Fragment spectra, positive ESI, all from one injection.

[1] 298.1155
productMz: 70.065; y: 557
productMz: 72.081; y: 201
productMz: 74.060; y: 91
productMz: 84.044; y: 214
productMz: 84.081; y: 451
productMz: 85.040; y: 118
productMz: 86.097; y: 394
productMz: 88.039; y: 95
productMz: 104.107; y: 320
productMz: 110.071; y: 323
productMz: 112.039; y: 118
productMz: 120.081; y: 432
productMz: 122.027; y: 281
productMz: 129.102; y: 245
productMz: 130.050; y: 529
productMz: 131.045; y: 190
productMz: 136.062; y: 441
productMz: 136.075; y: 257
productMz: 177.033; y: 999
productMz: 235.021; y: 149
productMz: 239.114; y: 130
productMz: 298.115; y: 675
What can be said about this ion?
By mass alone: 136.075 C8H10NO+, 136.062 C5H6N5+, 130.050 C5H8NO3+, 120.081 C8H10N+, 112.039 C5H6NO2+, 110.071 C5H8N3+, 104.107 C5H14NO+, 88.039 C3H6NO2+, 86.097 C5H12N+, 85.040 C3H5N2O+, 84.081 C5H10N+, 84.044 C4H6NO+, 74.060 C3H8NO+, 72.081 C4H10N+, 70.065 C4H8N+. RT = 0.4 min

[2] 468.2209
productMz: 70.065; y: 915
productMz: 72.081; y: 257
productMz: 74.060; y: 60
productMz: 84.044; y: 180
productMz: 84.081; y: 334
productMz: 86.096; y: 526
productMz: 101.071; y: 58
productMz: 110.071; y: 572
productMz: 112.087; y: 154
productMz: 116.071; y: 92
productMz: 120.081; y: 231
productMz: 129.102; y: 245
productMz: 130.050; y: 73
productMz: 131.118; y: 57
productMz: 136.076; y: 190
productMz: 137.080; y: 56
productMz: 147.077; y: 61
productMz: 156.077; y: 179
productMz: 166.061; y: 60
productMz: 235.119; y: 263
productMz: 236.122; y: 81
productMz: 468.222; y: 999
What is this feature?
C19H35KN5O6+; most likely C19H35N5O6 as [M+K]+. No structure assigned. Another ion of the same compound would help confirm this. Confidence 0.89. RT = 0.5 min.
Peak assignments: 468.222: precursor; 235.119: C11H15N4O2+; 166.061: C7H8N3O2+; 156.077: C6H10N3O2+; 147.077: C5H11N2O3+; 136.076: C8H10NO+; 131.118: C6H15N2O+; 130.050: C5H8NO3+; 120.081: C8H10N+; 116.071: C5H10NO2+; 112.087: C5H10N3+; 110.071: C5H8N3+; 101.071: C4H9N2O+; 86.096: C5H12N+; 84.081: C5H10N+; 84.044: C4H6NO+; 74.060: C3H8NO+; 72.081: C4H10N+; 70.065: C4H8N+

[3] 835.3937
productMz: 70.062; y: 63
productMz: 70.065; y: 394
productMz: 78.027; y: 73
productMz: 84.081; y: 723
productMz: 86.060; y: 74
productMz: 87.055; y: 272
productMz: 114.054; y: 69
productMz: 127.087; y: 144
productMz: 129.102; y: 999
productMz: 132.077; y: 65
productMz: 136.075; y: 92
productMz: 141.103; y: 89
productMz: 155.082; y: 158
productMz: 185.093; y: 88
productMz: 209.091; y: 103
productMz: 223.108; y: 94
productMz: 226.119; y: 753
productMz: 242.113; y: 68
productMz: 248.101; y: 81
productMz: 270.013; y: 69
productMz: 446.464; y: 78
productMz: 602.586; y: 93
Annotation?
Best ion formula, uncertain: C36H55N10O13+. The call may need more than this one scan. Confidence 0.63. RT = 0.5 min.
Candidates for C36H54N10O13 [M+H]+, with the chance of each: CC(NC(=O)C1CCCN1C(=O)CNC(=O)C1CC(O)CN1C(=O)C1CCCN1C(=O)CNC(=O)C1CC(O)CN1C(=O)C1CCCN1C(=O)CN)C(=O)NCC(=O)O (in silico), p=10%; something else, p=90%
Peak assignments: 242.113: C10H16N3O4+; 226.119: C10H16N3O3+; 223.108: C11H15N2O3+; 209.091: C8H11N5O2+•; 185.093: C8H13N2O3+; 155.082: C7H11N2O2+; 141.103: C7H13N2O+; 136.075: C8H10NO+; 132.077: C4H10N3O2+; 127.087: C6H11N2O+; 114.054: C5H8NO2+; 87.055: C3H7N2O+; 86.060: C4H8NO+; 84.081: C5H10N+; 70.065: C4H8N+

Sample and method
Species: Mus musculus
Instrument: Q Exactive
Preparation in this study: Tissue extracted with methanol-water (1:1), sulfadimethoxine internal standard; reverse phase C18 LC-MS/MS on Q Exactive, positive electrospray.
Extract: methanol-water (1:1)
Method: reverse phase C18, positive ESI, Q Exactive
Material: stomach
Dataset: ABX 3D Mouse Plates 1-16
Keywords: 3DMouse
Accession: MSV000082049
